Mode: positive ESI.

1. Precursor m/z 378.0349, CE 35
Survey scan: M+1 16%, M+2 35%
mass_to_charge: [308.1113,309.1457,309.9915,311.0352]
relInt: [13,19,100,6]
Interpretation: Reads as inorganic or metal-containing ion. A better scan would help confirm this. (p = 0.78). It comes off at 317 s.

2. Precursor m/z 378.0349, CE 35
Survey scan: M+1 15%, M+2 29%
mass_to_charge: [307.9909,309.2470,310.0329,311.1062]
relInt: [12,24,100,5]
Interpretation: Reads as inorganic or metal-containing ion. A better scan would help confirm this. (p = 0.78). It comes off at 319 s.

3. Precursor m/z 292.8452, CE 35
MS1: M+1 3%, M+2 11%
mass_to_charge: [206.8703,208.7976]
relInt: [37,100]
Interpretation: Reads as inorganic or metal-containing ion. A better scan would help confirm this. (p = 0.78). It comes off at 328 s.

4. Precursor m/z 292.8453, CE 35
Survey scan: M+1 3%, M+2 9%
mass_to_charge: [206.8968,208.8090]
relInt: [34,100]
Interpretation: Reads as inorganic or metal-containing ion. (p = 0.65). It comes off at 332 s.

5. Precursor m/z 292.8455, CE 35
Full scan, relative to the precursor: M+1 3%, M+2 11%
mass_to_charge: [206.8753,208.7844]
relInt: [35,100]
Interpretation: Reads as inorganic or metal-containing ion. (p = 0.65). It comes off at 335 s.

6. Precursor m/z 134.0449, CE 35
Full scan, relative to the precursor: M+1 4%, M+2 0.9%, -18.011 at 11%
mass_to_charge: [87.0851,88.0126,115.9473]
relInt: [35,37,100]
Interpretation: Ion formula probably C4H8NO4+. A better scan would help confirm this. Some main peaks are unassigned, so the spectrum may be mixed. It comes off at 346 s.

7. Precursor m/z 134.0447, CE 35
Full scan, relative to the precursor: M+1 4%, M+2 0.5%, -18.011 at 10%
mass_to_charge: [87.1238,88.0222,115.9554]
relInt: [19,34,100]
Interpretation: Ion formula probably C4H8NO4+. A better scan would help confirm this. Some main peaks are unassigned, so the spectrum may be mixed. It comes off at 347 s.

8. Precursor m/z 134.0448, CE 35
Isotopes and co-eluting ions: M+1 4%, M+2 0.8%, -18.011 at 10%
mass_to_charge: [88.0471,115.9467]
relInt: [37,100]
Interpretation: Ion formula probably C4H8NO4+. A better scan would help confirm this. Some main peaks are unassigned, so the spectrum may be mixed. It comes off at 350 s.

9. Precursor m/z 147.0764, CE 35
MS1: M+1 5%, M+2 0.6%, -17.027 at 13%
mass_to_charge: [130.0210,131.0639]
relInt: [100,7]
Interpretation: Ion formula probably C5H11N2O3+. A better scan would help confirm this. Some main peaks are unassigned, so the spectrum may be mixed. It comes off at 351 s.

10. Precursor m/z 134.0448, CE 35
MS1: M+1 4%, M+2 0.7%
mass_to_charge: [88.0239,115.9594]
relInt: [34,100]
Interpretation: Ion formula probably C4H8NO4+. A better scan would help confirm this. Some main peaks are unassigned, so the spectrum may be mixed. It comes off at 352 s.

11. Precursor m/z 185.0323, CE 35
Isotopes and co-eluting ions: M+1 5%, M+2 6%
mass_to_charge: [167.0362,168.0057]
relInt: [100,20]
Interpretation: The ion is C5H10KN2O3+. Another ion of the same compound would help confirm this. Some main peaks are unassigned, so the spectrum may be mixed. It comes off at 353 s.

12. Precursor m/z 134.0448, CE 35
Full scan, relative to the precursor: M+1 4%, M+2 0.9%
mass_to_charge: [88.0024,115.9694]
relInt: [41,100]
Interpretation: Ion formula probably C4H8NO4+. A better scan would help confirm this. Some main peaks are unassigned, so the spectrum may be mixed. It comes off at 354 s.

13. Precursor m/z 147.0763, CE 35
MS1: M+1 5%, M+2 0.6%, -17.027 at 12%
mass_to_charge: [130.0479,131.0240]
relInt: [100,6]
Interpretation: Ion formula probably C5H11N2O3+. It comes off at 354 s.

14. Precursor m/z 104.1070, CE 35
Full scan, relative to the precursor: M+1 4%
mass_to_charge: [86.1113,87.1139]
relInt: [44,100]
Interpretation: Ion formula probably C5H14NO+. A better scan would help confirm this. Some main peaks are unassigned, so the spectrum may be mixed. It comes off at 354 s.

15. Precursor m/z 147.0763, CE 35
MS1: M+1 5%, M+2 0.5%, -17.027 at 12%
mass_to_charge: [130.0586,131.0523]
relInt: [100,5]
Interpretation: Ion formula probably C5H11N2O3+. A better scan would help confirm this. Some main peaks are unassigned, so the spectrum may be mixed. It comes off at 355 s.

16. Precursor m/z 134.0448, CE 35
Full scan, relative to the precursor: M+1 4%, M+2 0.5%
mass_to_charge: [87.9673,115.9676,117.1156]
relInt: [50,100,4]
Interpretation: Ion formula probably C4H8NO4+. A better scan would help confirm this. Some main peaks are unassigned, so the spectrum may be mixed. It comes off at 355 s.

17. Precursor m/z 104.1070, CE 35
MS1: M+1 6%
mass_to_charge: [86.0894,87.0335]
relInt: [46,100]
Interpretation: Ion formula probably C5H14NO+. A better scan would help confirm this. Some main peaks are unassigned, so the spectrum may be mixed. It comes off at 357 s.

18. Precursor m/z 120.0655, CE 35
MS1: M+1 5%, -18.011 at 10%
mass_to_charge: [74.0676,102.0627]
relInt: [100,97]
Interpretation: Ion formula probably C4H10NO3+. Some main peaks are unassigned, so the spectrum may be mixed. It comes off at 357 s.

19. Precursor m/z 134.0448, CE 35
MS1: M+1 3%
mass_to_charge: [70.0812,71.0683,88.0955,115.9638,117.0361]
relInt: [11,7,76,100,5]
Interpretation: Ion formula probably C4H8NO4+. Some main peaks are unassigned, so the spectrum may be mixed. It comes off at 357 s.

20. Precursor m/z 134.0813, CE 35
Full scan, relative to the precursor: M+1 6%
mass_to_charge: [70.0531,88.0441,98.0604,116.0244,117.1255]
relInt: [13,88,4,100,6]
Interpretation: Ion formula probably C5H12NO3+. A better scan would help confirm this. Some main peaks are unassigned, so the spectrum may be mixed. It comes off at 358 s.

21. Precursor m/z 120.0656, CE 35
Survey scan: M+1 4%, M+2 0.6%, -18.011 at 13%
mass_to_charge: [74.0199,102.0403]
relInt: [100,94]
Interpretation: Ion formula probably C4H10NO3+. Some main peaks are unassigned, so the spectrum may be mixed. It comes off at 359 s.

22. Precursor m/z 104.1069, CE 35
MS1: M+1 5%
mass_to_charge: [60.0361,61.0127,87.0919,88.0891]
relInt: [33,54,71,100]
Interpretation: Ion formula probably C5H14NO+. A better scan would help confirm this. Some main peaks are unassigned, so the spectrum may be mixed. It comes off at 360 s.

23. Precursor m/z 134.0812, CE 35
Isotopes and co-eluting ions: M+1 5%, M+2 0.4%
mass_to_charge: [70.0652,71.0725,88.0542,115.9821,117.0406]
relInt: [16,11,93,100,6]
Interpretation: Ion formula probably C5H12NO3+. Some main peaks are unassigned, so the spectrum may be mixed. It comes off at 362 s.

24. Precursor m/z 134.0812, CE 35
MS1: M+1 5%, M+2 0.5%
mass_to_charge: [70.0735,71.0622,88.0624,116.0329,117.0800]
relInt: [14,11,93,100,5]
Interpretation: Ion formula probably C5H12NO3+. Some main peaks are unassigned, so the spectrum may be mixed. It comes off at 363 s.

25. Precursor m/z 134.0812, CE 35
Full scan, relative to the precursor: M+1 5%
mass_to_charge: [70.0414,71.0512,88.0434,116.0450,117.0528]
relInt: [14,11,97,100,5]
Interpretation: Ion formula probably C5H12NO3+. Some main peaks are unassigned, so the spectrum may be mixed. It comes off at 365 s.

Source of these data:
Listed for the study as a whole: Jatropha curcas, blank sample
Mass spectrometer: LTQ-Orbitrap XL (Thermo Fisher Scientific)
Run details: tissue: fruit; dev stage: stage 1 (female flower-buds); organism: Jatropha curcas; isolate: KDRI2022_SE15_JC0001
Title: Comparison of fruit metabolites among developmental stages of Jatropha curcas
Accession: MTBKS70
